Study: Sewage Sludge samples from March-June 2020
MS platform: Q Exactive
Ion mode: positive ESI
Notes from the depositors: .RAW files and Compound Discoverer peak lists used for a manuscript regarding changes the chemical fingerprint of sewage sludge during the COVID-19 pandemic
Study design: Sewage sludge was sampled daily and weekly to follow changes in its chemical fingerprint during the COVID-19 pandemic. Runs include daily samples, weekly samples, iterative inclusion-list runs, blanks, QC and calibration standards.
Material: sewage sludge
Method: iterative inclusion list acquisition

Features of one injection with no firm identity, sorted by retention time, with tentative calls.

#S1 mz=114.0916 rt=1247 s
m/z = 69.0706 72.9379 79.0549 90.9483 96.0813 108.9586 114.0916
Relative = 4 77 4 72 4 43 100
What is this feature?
Ion formula probably C6H12NO+. Some main peaks are unassigned, so the spectrum may be mixed.

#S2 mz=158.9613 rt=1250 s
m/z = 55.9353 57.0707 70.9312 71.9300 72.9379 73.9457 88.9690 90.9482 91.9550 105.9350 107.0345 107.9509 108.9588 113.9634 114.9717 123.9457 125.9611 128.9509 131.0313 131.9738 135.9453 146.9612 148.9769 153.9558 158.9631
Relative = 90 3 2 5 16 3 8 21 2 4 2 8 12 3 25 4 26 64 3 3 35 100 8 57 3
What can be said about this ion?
Reads as inorganic or metal-containing ion. (p = 0.80)

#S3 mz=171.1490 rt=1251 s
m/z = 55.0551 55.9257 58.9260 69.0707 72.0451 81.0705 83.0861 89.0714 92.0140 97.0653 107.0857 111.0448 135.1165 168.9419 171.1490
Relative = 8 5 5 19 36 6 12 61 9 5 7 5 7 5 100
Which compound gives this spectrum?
[M+H]+ of C9H18N2O; best candidate, uncertain: 3-Cyclohexyl-1,1-dimethylurea, CN(C)C(=O)NC1CCCCC1. (p = 0.59).
Possible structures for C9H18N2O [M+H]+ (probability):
0.59 3-Cyclohexyl-1,1-dimethylurea, CN(C)C(=O)NC1CCCCC1
0.41 none of these
Peak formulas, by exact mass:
55.0551 = C4H7+
69.0707 = C5H9+
72.0451 = C3H6NO+ (loss of C6H13N)
81.0705 = C6H9+ (loss of C3H10N2O)
83.0861 = C6H11+ (loss of C3H8N2O)
89.0714 = C3H9N2O+ (loss of C6H10)
97.0653 = C6H9O+ (loss of C3H10N2)
107.0857 = C8H11+ (loss of CH8N2O)
171.1490 = precursor

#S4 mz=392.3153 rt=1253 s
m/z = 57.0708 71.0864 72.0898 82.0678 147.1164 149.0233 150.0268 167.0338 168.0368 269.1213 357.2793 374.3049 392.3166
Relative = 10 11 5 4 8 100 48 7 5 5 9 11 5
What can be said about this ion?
Ion formula C24H42NO3+; adduct and structure open. A better scan would help confirm this. (p = 0.92).
Peak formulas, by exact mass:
57.0708 = C4H9+
71.0864 = C5H11+
147.1164 = C11H15+
149.0233 = C8H5O3+
357.2793 = C24H37O2+ (loss of H2O + NH3)
392.3166 = precursor

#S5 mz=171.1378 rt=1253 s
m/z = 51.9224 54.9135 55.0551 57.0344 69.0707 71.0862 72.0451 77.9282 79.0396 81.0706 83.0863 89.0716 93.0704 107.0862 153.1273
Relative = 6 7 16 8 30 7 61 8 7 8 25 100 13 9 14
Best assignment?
Likely formula C10H18O2 ([M+H]+, ion C10H19O2+).

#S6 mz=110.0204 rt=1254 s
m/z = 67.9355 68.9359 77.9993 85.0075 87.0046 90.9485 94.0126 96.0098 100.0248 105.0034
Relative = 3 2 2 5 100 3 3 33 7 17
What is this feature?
Reads as magnesium adduct ion (MgC2H4N3O+). (p = 0.92)

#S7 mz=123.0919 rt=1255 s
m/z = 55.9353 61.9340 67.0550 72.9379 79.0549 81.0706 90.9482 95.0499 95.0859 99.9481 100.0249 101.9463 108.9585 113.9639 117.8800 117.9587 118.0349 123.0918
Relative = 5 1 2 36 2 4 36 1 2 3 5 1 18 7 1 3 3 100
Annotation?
Ion formula probably C7H11N2+. This spectrum alone may not be enough to confirm it.

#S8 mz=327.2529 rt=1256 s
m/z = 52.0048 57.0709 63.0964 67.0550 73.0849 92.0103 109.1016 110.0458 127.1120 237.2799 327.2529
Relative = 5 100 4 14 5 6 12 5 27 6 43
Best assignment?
Ion formula probably C19H35O4+.
Peak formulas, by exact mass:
57.0709 = C4H9+
67.0550 = C5H7+
109.1016 = C8H13+
127.1120 = C8H15O+
327.2529 = precursor

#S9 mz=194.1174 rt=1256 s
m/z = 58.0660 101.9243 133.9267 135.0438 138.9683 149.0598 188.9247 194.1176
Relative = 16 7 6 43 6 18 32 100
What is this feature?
[M]+ of C11H16NO2; best candidate, uncertain: (4-carboxyphenyl)methyl-trimethylazanium, C[N+](C)(C)Cc1ccc(C(=O)O)cc1. (p = 0.64).
Possible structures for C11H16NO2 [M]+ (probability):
0.64 (4-carboxyphenyl)methyl-trimethylazanium, C[N+](C)(C)Cc1ccc(C(=O)O)cc1
0.03 (3-carboxyphenyl)methyl-trimethylazanium, C[N+](C)(C)Cc1cccc(C(=O)O)c1
0.33 none of these
Peak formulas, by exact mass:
58.0660 = C3H8N+
135.0438 = C8H7O2+ (loss of C3H9N)
149.0598 = C9H9O2+ (loss of C2H7N)
194.1176 = precursor

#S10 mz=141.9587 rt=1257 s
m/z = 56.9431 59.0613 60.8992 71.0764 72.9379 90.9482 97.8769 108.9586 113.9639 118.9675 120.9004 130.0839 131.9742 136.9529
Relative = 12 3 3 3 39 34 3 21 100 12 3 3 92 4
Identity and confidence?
Reads as inorganic or metal-containing ion. (p = 0.80)

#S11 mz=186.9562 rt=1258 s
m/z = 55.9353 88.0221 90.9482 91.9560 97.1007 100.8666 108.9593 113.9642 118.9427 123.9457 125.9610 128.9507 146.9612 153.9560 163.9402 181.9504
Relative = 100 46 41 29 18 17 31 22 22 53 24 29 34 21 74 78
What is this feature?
Reads as inorganic or metal-containing ion. (p = 0.80)

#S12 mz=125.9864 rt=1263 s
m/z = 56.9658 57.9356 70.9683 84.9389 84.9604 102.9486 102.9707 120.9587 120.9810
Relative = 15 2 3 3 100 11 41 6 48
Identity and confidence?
Reads as inorganic or metal-containing ion. (p = 0.80)

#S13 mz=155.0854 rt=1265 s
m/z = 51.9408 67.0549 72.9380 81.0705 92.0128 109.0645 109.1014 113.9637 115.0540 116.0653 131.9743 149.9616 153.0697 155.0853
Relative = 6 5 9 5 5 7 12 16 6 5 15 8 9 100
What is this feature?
Ion formula probably C12H11+. This spectrum alone may not be enough to confirm it.

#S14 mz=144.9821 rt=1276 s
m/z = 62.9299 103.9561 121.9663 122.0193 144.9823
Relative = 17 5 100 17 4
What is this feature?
Reads as inorganic or metal-containing ion. (p = 0.80)

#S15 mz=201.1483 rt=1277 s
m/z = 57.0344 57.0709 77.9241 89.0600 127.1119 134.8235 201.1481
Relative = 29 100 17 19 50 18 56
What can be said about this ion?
Ion formula C11H21O3+; adduct and structure open. A better scan would help confirm this. (p = 0.98).
Peak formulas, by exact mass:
57.0344 = C3H5O+
57.0709 = C4H9+
127.1119 = C8H15O+ (loss of C3H6O2)
201.1481 = precursor

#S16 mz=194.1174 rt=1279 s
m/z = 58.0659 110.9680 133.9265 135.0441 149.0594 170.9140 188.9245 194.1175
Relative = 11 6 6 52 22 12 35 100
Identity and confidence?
[M]+ of C11H16NO2; best candidate, uncertain: (4-carboxyphenyl)methyl-trimethylazanium, C[N+](C)(C)Cc1ccc(C(=O)O)cc1. (p = 0.65).
Possible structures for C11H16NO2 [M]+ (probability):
0.65 (4-carboxyphenyl)methyl-trimethylazanium, C[N+](C)(C)Cc1ccc(C(=O)O)cc1
0.03 (3-carboxyphenyl)methyl-trimethylazanium, C[N+](C)(C)Cc1cccc(C(=O)O)c1
0.32 none of these
Peak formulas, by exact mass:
58.0659 = C3H8N+
135.0441 = C8H7O2+ (loss of C3H9N)
149.0594 = C9H9O2+ (loss of C2H7N)
194.1175 = precursor
